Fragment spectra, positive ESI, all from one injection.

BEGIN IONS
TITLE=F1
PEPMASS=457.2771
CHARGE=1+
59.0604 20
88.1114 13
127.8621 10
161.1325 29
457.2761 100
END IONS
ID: The ion is C22H42NaO8+. This ion alone may not settle the call. The spectrum may be mixed. It comes off at 1.7 min. CE 30.

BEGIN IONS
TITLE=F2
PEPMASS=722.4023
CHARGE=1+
84.0261 4
124.8311 4
139.9222 4
172.8468 3
184.0730 100 C5H15NO4P+
187.2339 5
722.3916 4
END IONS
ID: Tentatively the lipid PS 32:7 (C38H60NO10P, [M+H]+). (p = 0.55). It comes off at 2.0 min. CE 30.

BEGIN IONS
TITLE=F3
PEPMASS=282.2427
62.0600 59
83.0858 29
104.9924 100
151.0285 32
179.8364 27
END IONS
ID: Ion formula probably C17H32NO2+. A better scan would help confirm this. Much of the strong signal is not assigned to this ion. The spectrum may be mixed. It comes off at 2.0 min. CE 30.

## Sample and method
Organism: Caenorhabditis elegans
Acquired on: Thermo Orbitrap ID-X Tribrid
This injection: genotype: wild type; medium: NGM plates with OP50, 51 mM NaCl; time: day 1 adult; method: positive mode lipidomics, C18; material: whole worms (day 1 adults); chromatography: Reversed phase; Thermo Accucore Vanquish C18+ UHPLC (100 x 2.1mm, 1.5um)
Data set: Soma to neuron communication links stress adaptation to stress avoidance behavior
